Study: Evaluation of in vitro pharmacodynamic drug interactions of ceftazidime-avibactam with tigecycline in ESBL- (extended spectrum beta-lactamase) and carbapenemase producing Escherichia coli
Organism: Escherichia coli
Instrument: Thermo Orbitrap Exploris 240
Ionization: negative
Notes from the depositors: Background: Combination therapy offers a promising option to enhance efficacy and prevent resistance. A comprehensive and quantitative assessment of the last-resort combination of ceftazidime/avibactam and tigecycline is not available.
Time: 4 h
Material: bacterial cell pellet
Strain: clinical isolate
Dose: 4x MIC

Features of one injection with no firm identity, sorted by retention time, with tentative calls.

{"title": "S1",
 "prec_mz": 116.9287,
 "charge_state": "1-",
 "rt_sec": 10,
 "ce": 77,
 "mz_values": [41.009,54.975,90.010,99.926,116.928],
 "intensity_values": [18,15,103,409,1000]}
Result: Reads as inorganic or metal-containing ion. Estimated probability 0.65.

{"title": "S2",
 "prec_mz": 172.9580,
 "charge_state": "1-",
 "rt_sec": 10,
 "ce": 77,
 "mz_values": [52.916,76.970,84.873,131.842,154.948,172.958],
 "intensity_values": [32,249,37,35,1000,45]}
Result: Reads as inorganic or metal-containing ion. Estimated probability 0.65.

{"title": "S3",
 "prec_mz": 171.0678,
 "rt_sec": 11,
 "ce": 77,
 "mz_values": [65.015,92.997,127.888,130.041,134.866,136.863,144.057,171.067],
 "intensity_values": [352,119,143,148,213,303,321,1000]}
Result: C9H7N4-; most likely C9H8N4 as [M-H]-. No structure assigned. A better scan would help confirm this. Estimated probability 0.84. The spectrum may be mixed.
Annotated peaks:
- 171.067 precursor
- 144.057 C8H6N3- (HCN lost)
- 130.041 C7H4N3- (C2H3N lost)
- 65.015 C3HN2- (C6H6N2 lost)
Chance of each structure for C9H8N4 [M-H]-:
- 0.12 C=C1CC(C)=NC(C#N)=C(C#N)N1
- 0.05 5,6-dihydro-[1,2,4]triazolo[1,5-c]quinazoline, c1ccc2c(c1)NCn1ncnc1-2
- 0.03 2-[1-(cyanomethyl)pyrrolidin-2-ylidene]propanedinitrile, N#CCN1CCCC1=C(C#N)C#N
- 0.80 other

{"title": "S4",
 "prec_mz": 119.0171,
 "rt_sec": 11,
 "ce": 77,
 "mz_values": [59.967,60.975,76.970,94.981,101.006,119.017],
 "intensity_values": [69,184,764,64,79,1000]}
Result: Best ion formula, uncertain: C4H7O2S-. Likely class: Sulfonyls. Estimated probability 0.51.
Annotated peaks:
- 119.017 precursor
- 101.006 C4H5OS- (H2O lost)
- 76.970 CHO2S- (C3H6 lost)
- 60.975 CHOS- (C3H6O lost)

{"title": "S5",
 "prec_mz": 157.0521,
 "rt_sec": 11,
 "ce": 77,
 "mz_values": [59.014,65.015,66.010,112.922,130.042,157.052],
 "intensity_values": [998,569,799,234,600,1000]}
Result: Best ion formula, uncertain: C8H5N4-. Estimated probability 0.65. The spectrum may be mixed.
Annotated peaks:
- 157.052 precursor
- 130.042 C7H4N3- (HCN lost)
- 65.015 C3HN2- (C5H4N2 lost)
Chance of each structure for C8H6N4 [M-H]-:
- 0.09 butane-1,1,4,4-tetracarbonitrile, N#CC(C#N)CCC(C#N)C#N
- 0.07 1H-benzimidazol-2-ylcyanamide, N#CNc1nc2ccccc2[nH]1
- 0.06 5,6-dimethylpyrazine-2,3-dicarbonitrile, Cc1nc(C#N)c(C#N)nc1C
- 0.04 2,2'-Bipyrimidine, c1cnc(-c2ncccn2)nc1
- 0.03 quinoxaline-2,3-diimine, N=C1N=c2ccccc2=NC1=N
- 0.71 other

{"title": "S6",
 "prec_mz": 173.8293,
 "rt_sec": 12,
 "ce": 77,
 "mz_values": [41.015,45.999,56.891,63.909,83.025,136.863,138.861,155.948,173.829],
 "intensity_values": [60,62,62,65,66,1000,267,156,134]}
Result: Reads as inorganic or metal-containing ion. Estimated probability 0.80.

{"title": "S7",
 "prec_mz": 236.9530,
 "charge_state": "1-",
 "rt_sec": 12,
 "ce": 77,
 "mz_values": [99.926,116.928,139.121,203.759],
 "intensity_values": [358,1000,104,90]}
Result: Reads as inorganic or metal-containing ion. Estimated probability 0.65.

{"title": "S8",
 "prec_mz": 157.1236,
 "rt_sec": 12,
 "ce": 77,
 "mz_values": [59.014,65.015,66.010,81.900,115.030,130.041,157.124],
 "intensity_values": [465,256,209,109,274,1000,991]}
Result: C9H17O2-; most likely C9H18O2 as [M-H]-. No structure assigned. The spectrum may be mixed.

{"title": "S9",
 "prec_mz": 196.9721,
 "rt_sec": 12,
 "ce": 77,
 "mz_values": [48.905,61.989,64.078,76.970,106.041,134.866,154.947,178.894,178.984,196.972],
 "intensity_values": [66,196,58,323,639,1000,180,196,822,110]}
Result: Reads as inorganic or metal-containing ion. Estimated probability 0.80. The spectrum may be mixed.

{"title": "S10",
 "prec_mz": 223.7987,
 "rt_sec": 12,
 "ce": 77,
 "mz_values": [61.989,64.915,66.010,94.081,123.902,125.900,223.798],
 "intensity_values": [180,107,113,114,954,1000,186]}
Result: Reads as inorganic or metal-containing ion. Estimated probability 0.80.

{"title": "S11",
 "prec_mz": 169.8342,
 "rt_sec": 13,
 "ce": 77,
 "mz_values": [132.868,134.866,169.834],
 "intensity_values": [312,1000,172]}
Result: Reads as inorganic or metal-containing ion. A better scan would help confirm this. Estimated probability 0.78.

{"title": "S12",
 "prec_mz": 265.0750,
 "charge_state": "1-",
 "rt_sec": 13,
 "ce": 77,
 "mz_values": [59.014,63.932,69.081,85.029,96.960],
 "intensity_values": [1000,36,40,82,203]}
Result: Composition C10H17O6S-; not identified further. A better scan would help confirm this. Estimated probability 0.92.
Annotated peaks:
- 96.960 HO4S- (C10H16O2 lost)
- 85.029 C4H5O2- (C6H12O4S lost)
- 59.014 C2H3O2-

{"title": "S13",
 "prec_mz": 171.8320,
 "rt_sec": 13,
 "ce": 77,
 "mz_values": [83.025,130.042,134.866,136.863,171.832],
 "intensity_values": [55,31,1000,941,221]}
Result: Reads as inorganic or metal-containing ion. A better scan would help confirm this. Estimated probability 0.78.

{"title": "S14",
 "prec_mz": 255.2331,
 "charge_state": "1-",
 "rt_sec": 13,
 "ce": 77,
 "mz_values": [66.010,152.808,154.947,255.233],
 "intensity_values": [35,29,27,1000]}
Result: Best ion formula, uncertain: C16H31O2-.

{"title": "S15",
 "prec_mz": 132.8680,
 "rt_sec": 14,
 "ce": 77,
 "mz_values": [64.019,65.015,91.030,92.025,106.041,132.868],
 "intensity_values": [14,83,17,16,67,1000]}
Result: Unknown.

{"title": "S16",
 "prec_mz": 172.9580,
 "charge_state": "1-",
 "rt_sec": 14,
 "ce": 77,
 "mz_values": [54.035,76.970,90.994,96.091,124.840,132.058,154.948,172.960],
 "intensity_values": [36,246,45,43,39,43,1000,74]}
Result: Composition C2H5O5S2-; not identified further. A better scan would help confirm this. Estimated probability 0.91.
Annotated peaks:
- 172.960 precursor
- 154.948 C2H3O4S2- (H2O lost)
- 76.970 CHO2S- (CH4O3S lost)

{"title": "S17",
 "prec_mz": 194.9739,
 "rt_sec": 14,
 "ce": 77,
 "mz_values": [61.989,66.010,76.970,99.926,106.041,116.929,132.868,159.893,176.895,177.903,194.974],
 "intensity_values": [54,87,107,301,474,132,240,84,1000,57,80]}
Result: Reads as inorganic or metal-containing ion. Estimated probability 0.80. The spectrum may be mixed.

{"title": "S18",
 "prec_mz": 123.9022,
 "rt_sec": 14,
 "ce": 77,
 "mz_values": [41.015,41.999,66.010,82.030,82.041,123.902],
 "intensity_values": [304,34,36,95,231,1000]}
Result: Unknown.

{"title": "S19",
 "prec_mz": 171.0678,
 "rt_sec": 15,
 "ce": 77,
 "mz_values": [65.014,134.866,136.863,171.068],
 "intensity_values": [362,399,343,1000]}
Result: Composition C9H7N4-; not identified further. A better scan would help confirm this.

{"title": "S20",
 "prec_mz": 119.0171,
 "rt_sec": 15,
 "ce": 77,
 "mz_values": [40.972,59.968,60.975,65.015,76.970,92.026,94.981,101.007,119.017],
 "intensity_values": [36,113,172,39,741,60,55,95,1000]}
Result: Best ion formula, uncertain: C4H7O2S-. Estimated probability 0.51.
Annotated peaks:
- 119.017 precursor
- 101.007 C4H5OS- (H2O lost)
- 76.970 CHO2S- (C3H6 lost)
- 60.975 CHOS- (C3H6O lost)

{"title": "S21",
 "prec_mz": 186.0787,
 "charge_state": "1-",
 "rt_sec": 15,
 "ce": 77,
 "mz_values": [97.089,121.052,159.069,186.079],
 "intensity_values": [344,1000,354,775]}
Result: C9H8N5-; most likely C9H9N5 as [M-H]-. No structure assigned. Estimated probability 0.88.
Annotated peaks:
- 186.079 precursor
- 121.052 C5H5N4- (C4H3N lost)
Chance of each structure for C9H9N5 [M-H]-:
- 0.15 Cc1cc(N)n2nc(C)c(C#N)c2n1
- 0.06 2-(2,7-diamino-1H-benzimidazol-4-yl)acetonitrile, N#CCc1ccc(N)c2[nH]c(N)nc12
- 0.05 2-(2,7-diamino-3H-benzimidazol-5-yl)acetonitrile, N#CCc1cc(N)c2nc(N)[nH]c2c1
- 0.74 other

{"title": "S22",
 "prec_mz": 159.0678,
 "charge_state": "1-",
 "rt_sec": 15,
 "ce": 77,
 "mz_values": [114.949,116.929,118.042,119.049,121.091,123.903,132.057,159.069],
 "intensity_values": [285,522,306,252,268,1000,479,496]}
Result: Best ion formula, uncertain: C8H7N4-. Much of the strong signal is not assigned to this ion.

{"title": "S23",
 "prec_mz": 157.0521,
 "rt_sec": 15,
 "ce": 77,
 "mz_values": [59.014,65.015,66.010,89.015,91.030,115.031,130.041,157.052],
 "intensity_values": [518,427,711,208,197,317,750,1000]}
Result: C8H5N4-; most likely C8H6N4 as [M-H]-. No structure assigned. Estimated probability 0.89. The spectrum may be mixed.
Annotated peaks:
- 157.052 precursor
- 130.041 C7H4N3- (HCN lost)
- 91.030 C5H3N2- (C3H2N2 lost)
- 65.015 C3HN2- (C5H4N2 lost)
Chance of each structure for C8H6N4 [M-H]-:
- 0.05 [3-(cyanoamino)phenyl]cyanamide, N#CNc1cccc(NC#N)c1
- 0.05 [2-(cyanoamino)phenyl]cyanamide, N#CNc1ccccc1NC#N
- 0.05 quinoxaline-2,3-diimine, N=C1N=c2ccccc2=NC1=N
- 0.04 [4-(cyanoamino)phenyl]cyanamide, N#CNc1ccc(NC#N)cc1
- 0.81 other

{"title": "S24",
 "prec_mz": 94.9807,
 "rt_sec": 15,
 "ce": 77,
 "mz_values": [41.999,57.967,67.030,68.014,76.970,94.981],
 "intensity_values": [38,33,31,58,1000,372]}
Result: CH3O3S-; most likely CH4O3S as [M-H]-. No structure assigned. A better scan would help confirm this. Estimated probability 0.77.
Annotated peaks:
- 94.981 precursor
- 76.970 CHO2S- (H2O lost)
Chance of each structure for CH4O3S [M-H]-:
- 0.29 Methanesulfonic acid, CS(=O)(=O)O
- 0.04 C=S(=O)(O)O
- 0.67 other

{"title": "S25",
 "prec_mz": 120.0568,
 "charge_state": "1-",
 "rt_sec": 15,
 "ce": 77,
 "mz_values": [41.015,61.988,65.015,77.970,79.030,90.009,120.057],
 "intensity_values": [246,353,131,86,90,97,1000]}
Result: Composition C6H6N3-; not identified further. Estimated probability 0.97.
Annotated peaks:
- 120.057 precursor
- 90.009 C4N3- (C2H6 lost)
- 79.030 C4H3N2- (C2H3N lost)
- 65.015 C3HN2- (C3H5N lost)
